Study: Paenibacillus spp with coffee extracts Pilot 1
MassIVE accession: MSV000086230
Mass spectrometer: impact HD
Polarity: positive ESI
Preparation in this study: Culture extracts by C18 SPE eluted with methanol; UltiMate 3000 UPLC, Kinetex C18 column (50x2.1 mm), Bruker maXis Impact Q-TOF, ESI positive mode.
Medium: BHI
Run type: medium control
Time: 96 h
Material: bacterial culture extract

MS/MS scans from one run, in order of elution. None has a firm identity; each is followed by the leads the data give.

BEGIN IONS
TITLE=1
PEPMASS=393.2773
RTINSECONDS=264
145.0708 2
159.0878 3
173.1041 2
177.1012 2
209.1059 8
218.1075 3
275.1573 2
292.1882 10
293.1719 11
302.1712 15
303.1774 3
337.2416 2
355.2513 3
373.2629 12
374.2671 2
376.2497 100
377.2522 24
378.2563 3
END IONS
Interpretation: Losses from the precursor: NH3 to 376.2497. Tentative formulas, best first: C19H41N2O4S+ (score 0.16, explains 37%).

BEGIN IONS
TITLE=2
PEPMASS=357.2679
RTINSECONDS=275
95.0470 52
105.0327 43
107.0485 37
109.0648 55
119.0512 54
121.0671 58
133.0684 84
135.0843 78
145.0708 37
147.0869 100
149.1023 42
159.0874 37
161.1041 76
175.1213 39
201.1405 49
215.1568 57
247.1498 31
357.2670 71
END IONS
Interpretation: By mass alone: 109.0648 C7H9O+.

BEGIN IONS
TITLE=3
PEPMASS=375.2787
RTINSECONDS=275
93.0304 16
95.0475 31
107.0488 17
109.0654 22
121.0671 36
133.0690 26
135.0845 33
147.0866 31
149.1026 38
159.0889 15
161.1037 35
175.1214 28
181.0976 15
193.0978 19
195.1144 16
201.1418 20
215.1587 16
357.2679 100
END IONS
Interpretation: Losses from the precursor: H2O to 357.2679. By mass alone: 109.0654 C7H9O+. Tentative formulas, best first: C18H39N4O2S+ (score 0.42, explains 73%).

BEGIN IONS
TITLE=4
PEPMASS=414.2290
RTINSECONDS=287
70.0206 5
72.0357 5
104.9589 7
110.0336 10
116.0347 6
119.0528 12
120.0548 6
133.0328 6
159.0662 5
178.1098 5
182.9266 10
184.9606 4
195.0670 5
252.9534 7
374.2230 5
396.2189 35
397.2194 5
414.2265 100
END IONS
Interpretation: Losses from the precursor: H2O to 396.2189. By mass alone: 116.0347 C4H6NO3+.

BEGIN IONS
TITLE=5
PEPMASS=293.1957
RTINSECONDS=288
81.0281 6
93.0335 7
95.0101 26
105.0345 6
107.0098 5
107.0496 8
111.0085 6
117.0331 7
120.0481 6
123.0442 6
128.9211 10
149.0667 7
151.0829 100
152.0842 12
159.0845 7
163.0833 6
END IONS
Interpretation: By mass alone: 107.0496 C7H7O+, 93.0335 C6H5O+.

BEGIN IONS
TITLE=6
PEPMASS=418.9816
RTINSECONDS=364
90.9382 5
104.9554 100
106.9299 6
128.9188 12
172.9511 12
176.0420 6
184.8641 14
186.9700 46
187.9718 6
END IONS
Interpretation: Reads as inorganic or metal-containing ion.

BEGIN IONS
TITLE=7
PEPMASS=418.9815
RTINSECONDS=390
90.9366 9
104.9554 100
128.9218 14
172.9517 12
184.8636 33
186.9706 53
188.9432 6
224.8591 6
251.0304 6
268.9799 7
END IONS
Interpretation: Reads as inorganic or metal-containing ion.

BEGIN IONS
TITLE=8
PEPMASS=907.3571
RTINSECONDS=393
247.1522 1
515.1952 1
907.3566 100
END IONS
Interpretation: Best ion formula, uncertain: C42H60NaO20+. A better scan would help confirm this.

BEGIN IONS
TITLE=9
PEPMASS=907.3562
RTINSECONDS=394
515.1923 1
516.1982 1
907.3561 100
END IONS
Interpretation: Best ion formula, uncertain: C42H60NaO20+. A better scan would help confirm this.

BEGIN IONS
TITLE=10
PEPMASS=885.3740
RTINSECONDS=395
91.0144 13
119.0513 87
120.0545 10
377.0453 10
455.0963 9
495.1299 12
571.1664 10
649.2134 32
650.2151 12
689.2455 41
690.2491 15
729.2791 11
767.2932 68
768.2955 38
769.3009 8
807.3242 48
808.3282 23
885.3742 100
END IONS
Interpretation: Best ion formula, uncertain: C42H61O20+. This ion alone may not settle the call.
Peaks:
- 885.3742 = C42H61O20+ precursor
- 807.3242 = C36H55O20+ (C6H6 lost)
- 768.2955 = C40H48O15+•
- 729.2791 = C30H49O20+
- 649.2134 = C31H37O15+
- 571.1664 = C25H31O15+
- 455.0963 = C23H19O10+

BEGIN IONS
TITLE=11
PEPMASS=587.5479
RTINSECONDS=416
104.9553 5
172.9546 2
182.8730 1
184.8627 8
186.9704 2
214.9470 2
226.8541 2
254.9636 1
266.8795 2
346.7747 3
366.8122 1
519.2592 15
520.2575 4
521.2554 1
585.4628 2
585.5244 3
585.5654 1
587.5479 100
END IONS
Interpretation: Reads as inorganic or metal-containing ion. A better scan would help confirm this.

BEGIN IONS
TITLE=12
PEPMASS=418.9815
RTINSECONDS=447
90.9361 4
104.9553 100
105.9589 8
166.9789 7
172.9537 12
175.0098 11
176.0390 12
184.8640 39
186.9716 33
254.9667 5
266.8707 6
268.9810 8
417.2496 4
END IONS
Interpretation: Reads as inorganic or metal-containing ion.

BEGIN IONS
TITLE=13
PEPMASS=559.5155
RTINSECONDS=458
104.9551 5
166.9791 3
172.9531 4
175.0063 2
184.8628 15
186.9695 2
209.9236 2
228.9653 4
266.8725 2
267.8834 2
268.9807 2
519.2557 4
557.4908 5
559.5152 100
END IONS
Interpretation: Reads as inorganic or metal-containing ion.

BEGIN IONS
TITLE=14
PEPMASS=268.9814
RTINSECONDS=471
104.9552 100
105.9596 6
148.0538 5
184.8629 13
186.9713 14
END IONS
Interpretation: Reads as inorganic or metal-containing ion.

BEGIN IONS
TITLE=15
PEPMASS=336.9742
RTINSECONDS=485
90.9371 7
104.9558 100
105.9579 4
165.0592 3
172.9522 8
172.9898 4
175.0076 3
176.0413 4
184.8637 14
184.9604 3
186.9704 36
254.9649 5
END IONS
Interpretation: Reads as inorganic or metal-containing ion.

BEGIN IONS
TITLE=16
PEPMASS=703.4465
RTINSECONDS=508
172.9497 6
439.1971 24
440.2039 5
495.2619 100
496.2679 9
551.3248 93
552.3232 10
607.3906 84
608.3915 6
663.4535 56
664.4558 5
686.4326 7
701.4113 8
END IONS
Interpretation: Best ion formula, uncertain: C42H65NaO5P+.
Peaks:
- 551.3248 = C32H49NaO4P+
- 495.2619 = C28H41NaO4P+

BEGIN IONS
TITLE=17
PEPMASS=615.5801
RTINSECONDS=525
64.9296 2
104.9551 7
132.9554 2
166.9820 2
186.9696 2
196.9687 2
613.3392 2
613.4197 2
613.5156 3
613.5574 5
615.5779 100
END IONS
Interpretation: Reads as inorganic or metal-containing ion.

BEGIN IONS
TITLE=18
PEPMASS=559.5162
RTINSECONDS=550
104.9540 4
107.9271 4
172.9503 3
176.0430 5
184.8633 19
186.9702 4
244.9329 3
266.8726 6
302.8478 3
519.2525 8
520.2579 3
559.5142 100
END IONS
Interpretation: Reads as inorganic or metal-containing ion.

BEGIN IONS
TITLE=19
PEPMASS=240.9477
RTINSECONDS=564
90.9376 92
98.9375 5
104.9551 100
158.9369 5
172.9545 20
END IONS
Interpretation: Reads as inorganic or metal-containing ion.

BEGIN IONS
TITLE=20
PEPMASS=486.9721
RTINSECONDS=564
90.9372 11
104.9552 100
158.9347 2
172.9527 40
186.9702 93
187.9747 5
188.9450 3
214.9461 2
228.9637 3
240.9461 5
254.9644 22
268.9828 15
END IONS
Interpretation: Reads as inorganic or metal-containing ion.

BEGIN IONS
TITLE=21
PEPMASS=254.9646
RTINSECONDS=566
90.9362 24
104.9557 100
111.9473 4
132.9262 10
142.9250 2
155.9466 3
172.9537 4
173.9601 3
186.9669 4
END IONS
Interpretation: Reads as inorganic or metal-containing ion.

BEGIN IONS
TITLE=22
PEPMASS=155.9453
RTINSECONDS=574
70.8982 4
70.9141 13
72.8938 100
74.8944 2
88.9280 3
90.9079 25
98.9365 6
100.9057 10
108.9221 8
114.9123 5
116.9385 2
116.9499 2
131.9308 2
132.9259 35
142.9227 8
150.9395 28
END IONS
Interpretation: Reads as inorganic or metal-containing ion.

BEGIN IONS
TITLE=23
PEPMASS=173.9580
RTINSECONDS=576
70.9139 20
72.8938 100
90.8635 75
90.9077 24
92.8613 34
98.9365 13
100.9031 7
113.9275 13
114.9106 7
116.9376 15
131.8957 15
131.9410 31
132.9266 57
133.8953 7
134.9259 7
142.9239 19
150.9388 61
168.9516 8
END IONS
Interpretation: Reads as inorganic or metal-containing ion.

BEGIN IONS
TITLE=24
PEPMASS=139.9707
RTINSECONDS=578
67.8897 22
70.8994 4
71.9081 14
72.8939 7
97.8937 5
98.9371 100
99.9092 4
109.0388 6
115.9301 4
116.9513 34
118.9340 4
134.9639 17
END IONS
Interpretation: Reads as inorganic or metal-containing ion.

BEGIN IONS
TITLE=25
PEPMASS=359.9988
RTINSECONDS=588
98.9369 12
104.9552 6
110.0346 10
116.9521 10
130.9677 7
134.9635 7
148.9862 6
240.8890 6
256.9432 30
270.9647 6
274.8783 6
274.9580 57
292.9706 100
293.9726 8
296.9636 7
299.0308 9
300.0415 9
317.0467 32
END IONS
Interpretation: Reads as inorganic or metal-containing ion.

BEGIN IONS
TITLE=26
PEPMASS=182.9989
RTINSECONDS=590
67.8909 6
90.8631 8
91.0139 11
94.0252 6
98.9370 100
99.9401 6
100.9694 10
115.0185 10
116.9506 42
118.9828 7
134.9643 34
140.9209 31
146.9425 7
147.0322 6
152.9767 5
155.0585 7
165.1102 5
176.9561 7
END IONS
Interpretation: Reads as inorganic or metal-containing ion.

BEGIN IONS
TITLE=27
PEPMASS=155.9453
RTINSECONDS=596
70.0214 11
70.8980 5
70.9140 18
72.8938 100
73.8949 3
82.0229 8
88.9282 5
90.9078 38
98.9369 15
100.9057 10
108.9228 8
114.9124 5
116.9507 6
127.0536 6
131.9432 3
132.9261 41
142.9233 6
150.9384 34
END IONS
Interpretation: Reads as inorganic or metal-containing ion.
